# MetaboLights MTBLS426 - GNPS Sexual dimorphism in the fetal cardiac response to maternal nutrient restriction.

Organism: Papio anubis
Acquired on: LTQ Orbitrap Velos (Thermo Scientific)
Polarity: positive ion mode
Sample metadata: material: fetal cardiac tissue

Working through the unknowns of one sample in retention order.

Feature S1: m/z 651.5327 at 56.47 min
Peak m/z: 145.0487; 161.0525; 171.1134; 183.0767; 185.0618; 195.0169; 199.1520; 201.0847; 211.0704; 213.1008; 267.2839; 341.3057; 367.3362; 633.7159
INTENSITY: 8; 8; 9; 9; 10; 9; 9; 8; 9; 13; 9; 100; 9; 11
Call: Likely formula C43H72O5 ([M+H-H2O]+, ion C43H71O4+). Likely class: Glycerolipids. A better scan would help confirm this. Estimated probability 0.88.
Peak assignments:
- m/z 367.3362 C27H43+
- m/z 341.3057 C21H41O3+
- m/z 145.0487 C6H9O4+

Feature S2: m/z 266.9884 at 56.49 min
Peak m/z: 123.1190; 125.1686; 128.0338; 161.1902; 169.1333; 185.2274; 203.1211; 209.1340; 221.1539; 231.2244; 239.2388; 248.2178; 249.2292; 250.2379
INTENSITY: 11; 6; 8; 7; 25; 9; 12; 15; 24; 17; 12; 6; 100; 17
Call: Reads as inorganic or metal-containing ion. A better scan would help confirm this. Estimated probability 0.78.

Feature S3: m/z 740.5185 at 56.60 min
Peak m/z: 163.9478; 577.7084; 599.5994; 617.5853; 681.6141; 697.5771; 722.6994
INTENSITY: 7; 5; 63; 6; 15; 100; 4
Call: Ion formula C39H76NNaO8P+; adduct and structure open. A better scan would help confirm this. Some main peaks are unassigned, so the spectrum may be mixed.

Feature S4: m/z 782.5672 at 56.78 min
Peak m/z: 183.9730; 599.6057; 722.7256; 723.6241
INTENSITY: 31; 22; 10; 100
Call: Ion formula C42H82NNaO8P+; adduct and structure open. A better scan would help confirm this. Some main peaks are unassigned, so the spectrum may be mixed.

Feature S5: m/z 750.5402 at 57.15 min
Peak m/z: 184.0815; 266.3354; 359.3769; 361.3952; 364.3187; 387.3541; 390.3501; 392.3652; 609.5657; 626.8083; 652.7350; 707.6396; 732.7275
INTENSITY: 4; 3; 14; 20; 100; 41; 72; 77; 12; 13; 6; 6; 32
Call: Tentatively the lipid PE 38:4 (C43H78NO8P, [M+H-H2O]+). Estimated probability 0.51.
Peak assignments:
- m/z 364.3187 C23H42NO2+

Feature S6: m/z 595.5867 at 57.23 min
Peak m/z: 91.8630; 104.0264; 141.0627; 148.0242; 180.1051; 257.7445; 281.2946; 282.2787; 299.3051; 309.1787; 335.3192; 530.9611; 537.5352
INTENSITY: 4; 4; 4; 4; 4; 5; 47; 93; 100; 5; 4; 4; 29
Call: Tentative formulas, best first: C36H75N4O2+, score 0.29. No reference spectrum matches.

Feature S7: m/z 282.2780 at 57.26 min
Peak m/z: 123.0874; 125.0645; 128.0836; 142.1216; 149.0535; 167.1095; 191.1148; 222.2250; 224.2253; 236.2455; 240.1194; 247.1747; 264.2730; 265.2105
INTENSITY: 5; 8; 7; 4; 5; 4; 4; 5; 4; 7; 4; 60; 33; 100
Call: Tentative composition C18H36NO+. Possibly formed in the source. Some main peaks are unassigned, so the spectrum may be mixed.

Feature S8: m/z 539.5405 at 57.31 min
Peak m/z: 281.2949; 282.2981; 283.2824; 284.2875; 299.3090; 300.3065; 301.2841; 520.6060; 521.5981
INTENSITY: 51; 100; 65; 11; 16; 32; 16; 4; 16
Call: Tentative composition C34H69N2O2+. What was isolated is the M+2 isotope of that ion.

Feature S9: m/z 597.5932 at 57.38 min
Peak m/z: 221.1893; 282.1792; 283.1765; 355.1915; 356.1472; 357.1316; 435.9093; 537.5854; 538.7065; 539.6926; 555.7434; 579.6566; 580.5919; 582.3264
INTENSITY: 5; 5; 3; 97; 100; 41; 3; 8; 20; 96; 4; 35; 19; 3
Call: Reads as siloxane background ion. A better scan would help confirm this. Estimated probability 0.93.

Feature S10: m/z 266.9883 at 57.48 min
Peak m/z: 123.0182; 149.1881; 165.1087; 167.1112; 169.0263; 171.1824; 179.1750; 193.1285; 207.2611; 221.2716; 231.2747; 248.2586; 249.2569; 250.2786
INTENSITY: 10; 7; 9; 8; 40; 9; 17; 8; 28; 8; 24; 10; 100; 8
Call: Reads as inorganic or metal-containing ion. A better scan would help confirm this. Estimated probability 0.78.

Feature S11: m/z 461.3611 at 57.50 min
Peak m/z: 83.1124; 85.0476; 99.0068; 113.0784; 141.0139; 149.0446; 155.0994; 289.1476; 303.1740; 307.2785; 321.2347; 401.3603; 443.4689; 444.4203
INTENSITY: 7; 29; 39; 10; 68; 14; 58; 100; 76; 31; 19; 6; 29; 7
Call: Ion formula C29H49O4+; adduct and structure open. A better scan would help confirm this. Some main peaks are unassigned, so the spectrum may be mixed.

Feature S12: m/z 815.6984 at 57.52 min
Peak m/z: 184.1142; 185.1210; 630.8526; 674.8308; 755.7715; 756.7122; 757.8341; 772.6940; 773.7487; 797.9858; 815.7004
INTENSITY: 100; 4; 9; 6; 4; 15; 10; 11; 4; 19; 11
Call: Tentative composition C47H96N2O6P+.

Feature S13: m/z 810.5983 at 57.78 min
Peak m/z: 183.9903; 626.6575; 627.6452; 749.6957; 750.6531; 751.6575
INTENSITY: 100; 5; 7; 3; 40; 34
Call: Tentative composition C46H85NO8P+. A better scan would help confirm this.

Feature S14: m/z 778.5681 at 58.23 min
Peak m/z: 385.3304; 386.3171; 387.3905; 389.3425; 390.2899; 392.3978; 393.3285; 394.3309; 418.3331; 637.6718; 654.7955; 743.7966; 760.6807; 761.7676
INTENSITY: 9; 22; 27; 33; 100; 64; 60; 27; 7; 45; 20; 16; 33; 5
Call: Ion formula C45H81NO7P+; adduct and structure open. A better scan would help confirm this. Estimated probability 0.93.
Peak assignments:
- m/z 418.3331 C26H44NO3+
- m/z 389.3425 C26H45O2+
- m/z 385.3304 C23H45O4+

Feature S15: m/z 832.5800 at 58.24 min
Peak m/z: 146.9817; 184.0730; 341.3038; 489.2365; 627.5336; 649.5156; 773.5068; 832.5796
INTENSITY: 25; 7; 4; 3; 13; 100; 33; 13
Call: Tentatively the lipid PC 38:4 (C46H84NO8P, [M+Na]+). Estimated probability 0.50.
Peak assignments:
- m/z 832.5796 precursor
- m/z 773.5068 C43H75NaO8P+ (loss of C3H9N)
- m/z 146.9817 C2H5NaO4P+

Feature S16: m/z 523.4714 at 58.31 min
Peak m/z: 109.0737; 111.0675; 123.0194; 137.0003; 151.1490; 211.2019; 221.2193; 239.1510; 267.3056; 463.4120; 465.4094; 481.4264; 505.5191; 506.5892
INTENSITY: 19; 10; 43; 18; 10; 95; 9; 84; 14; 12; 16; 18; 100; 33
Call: Ion formula C33H63O4+; adduct and structure open. A better scan would help confirm this. Some main peaks are unassigned, so the spectrum may be mixed.

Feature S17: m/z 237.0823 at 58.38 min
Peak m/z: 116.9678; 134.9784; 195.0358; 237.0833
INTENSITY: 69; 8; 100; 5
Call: Likely calcium adduct ion: CaC8H21O3S+. Estimated probability 0.93.

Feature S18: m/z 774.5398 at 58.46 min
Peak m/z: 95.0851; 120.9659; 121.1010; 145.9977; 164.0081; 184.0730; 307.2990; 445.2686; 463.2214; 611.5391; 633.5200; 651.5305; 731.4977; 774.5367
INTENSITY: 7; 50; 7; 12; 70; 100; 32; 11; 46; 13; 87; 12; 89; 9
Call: Precursor loses C2H8NO4P to 633.5200. Low-mass fragments fit 121.1010 C9H13+, 95.0851 C7H11+. No confident formula. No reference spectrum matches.

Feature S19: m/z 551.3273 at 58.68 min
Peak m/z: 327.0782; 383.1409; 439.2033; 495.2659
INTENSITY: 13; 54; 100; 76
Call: Tentatively bis(2,4-ditert-butylphenyl) phenyl phosphate, CC(C)(C)c1ccc(OP(=O)(Oc2ccccc2)Oc2ccc(C(C)(C)C)cc2C(C)(C)C)c(C(C)(C)C)c1 or a related isomer (C34H47O4P, [M+H]+). Likely class: Organic phosphoric acids and derivatives. Estimated probability 0.52.
Chance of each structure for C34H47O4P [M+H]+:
- bis(2,4-ditert-butylphenyl) phenyl phosphate, CC(C)(C)c1ccc(OP(=O)(Oc2ccccc2)Oc2ccc(C(C)(C)C)cc2C(C)(C)C)c(C(C)(C)C)c1, p=0.34
- other, p=0.66
Peak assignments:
- m/z 495.2659 C30H40O4P+ (loss of C4H8)
- m/z 439.2033 C26H32O4P+
- m/z 383.1409 C22H24O4P+
- m/z 327.0782 C18H16O4P+

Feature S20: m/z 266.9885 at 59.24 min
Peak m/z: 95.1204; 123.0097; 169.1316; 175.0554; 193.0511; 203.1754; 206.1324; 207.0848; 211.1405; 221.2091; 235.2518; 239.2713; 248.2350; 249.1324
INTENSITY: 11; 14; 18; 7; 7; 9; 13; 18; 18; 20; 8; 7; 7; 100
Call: Reads as inorganic or metal-containing ion. A better scan would help confirm this. Estimated probability 0.78.

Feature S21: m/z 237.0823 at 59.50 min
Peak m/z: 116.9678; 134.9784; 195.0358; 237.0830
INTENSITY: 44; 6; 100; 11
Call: Likely calcium adduct ion: CaC8H21O3S+. Estimated probability 0.93.

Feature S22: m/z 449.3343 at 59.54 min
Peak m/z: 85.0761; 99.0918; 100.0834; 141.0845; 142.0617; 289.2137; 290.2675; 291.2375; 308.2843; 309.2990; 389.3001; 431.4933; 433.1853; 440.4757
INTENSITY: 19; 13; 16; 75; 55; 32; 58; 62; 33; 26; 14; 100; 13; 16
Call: Low-mass fragments fit 99.0918 C5H11N2+, 85.0761 C4H9N2+. No confident formula. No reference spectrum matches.

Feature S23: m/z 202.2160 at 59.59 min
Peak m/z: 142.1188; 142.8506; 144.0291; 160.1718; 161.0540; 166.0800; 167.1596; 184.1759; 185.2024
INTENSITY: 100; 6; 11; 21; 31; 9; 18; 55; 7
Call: Tentative composition C12H28NO+. Some main peaks are unassigned, so the spectrum may be mixed.

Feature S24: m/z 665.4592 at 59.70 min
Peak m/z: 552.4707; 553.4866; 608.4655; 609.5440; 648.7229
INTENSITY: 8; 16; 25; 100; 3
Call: Tentative composition C42H64O4P+. What was isolated is the M+2 isotope of that ion.

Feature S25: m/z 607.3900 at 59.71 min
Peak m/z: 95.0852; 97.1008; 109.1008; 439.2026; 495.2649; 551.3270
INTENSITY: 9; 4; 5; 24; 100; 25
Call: Likely formula C38H55O4P ([M+H]+, ion C38H56O4P+). Estimated probability 0.81.
Chance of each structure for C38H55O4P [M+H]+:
- CC(C)(C)c1ccc(OP(=O)(Oc2ccc(C(C)(C)C)cc2C(C)(C)C)Oc2ccc(C(C)(C)C)cc2C(C)(C)C)cc1 (in silico), p=0.15
- (2-tert-butylphenyl) bis(2,4-ditert-butylphenyl) phosphate, CC(C)(C)c1ccc(OP(=O)(Oc2ccccc2C(C)(C)C)Oc2ccc(C(C)(C)C)cc2C(C)(C)C)c(C(C)(C)C)c1, p=0.06
- other, p=0.79
Peak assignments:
- m/z 551.3270 C34H48O4P+ (loss of C4H8)
- m/z 495.2649 C30H40O4P+
- m/z 439.2026 C26H32O4P+
- m/z 109.1008 C8H13+
- m/z 97.1008 C7H13+
- m/z 95.0852 C7H11+

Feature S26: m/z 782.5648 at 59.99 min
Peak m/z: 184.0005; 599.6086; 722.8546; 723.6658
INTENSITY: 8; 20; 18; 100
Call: Tentative composition C44H81NO8P+. Some main peaks are unassigned, so the spectrum may be mixed.

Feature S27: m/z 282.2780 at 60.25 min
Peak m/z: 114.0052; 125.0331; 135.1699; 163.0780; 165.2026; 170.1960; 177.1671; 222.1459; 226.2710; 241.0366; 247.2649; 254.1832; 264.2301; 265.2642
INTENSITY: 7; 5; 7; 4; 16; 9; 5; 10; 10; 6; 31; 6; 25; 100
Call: Tentative composition C18H36NO+. Some main peaks are unassigned, so the spectrum may be mixed.

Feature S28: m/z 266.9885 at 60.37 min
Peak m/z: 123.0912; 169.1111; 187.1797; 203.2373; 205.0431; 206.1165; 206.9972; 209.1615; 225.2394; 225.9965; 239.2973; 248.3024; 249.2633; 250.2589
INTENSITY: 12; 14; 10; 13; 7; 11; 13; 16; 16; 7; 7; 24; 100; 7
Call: Reads as inorganic or metal-containing ion. A better scan would help confirm this. Estimated probability 0.78.

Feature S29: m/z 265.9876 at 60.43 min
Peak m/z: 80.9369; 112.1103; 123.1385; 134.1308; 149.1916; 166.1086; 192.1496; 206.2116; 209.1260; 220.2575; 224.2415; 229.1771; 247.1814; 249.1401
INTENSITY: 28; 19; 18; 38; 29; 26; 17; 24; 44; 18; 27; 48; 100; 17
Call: Reads as inorganic or metal-containing ion. A better scan would help confirm this. Estimated probability 0.78.
